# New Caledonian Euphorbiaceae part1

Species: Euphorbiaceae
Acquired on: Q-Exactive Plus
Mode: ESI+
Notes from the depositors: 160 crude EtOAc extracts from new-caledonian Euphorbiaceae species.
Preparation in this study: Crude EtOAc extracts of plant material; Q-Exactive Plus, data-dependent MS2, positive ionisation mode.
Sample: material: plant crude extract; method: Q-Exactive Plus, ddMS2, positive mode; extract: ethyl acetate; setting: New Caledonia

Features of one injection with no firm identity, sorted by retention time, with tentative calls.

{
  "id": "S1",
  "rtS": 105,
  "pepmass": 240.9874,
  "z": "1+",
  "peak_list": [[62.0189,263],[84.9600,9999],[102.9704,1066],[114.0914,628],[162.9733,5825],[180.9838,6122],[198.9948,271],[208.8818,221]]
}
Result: Likely inorganic or metal-containing ion. (p = 0.80)

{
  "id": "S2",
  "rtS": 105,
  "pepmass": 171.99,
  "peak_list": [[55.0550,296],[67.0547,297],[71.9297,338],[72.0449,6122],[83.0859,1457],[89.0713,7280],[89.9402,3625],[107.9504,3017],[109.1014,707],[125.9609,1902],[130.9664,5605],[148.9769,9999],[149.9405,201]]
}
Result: Likely inorganic or metal-containing ion. (p = 0.80)

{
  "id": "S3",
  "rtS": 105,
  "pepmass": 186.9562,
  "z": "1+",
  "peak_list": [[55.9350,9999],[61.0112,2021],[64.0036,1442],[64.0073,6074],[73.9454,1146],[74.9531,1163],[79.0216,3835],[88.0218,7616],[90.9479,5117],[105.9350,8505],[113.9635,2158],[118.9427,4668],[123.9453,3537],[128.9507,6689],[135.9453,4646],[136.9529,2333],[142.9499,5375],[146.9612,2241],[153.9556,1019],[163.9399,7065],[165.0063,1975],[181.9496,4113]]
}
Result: Likely inorganic or metal-containing ion. (p = 0.80)

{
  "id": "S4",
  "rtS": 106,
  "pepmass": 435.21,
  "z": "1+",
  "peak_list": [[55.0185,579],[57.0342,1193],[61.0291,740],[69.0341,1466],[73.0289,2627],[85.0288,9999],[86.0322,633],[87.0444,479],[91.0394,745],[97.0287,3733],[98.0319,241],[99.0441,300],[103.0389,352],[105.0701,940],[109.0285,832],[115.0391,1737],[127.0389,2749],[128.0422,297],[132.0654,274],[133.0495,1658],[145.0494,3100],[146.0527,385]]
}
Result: Fragments with one fitting formula: 127.0389 C6H7O3+, 115.0391 C5H7O3+, 109.0285 C6H5O2+, 105.0701 C8H9+, 97.0287 C5H5O2+, 91.0394 C3H7O3+, 85.0288 C4H5O2+, 73.0289 C3H5O2+, 69.0341 C4H5O+, 61.0291 C2H5O2+, 57.0342 C3H5O+, 55.0185 C3H3O+. No formula scored well. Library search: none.

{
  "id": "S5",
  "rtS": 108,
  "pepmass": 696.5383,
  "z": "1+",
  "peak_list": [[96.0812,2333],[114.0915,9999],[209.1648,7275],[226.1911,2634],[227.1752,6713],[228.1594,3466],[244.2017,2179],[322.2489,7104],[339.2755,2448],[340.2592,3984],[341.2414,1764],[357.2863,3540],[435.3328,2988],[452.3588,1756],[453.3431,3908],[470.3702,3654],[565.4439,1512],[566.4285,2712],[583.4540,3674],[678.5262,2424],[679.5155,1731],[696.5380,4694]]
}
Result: Fragments with one fitting formula: 114.0915 C6H12NO+, 96.0812 C6H10N+. No formula scored well. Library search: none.

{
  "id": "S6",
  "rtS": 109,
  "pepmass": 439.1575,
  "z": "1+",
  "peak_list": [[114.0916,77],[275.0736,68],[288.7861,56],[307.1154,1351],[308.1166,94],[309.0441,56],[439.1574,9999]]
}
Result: Fragments with one fitting formula: 114.0916 C6H12NO+. No formula scored well. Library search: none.

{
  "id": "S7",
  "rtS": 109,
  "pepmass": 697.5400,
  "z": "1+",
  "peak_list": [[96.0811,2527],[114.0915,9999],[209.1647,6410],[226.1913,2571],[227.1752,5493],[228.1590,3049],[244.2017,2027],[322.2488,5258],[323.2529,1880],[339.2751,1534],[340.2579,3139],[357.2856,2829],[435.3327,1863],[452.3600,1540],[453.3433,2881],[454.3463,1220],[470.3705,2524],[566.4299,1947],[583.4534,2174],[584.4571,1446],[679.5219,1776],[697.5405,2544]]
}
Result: C36H70N7O6+; most likely C36H69N7O6 as [M+H]+. No structure assigned. What was isolated is the M+1 isotope of that ion. (p = 0.74)

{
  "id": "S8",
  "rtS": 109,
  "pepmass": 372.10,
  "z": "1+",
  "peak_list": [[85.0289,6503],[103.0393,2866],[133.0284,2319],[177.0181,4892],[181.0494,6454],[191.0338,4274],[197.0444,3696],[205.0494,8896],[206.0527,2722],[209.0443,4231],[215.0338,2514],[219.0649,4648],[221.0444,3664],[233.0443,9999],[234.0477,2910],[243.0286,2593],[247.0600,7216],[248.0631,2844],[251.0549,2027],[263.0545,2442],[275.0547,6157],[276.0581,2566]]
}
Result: C16H19O10+; most likely C16H18O10 as [M+H]+. No structure assigned. What was isolated is the M+1 isotope of that ion. (p = 0.88)
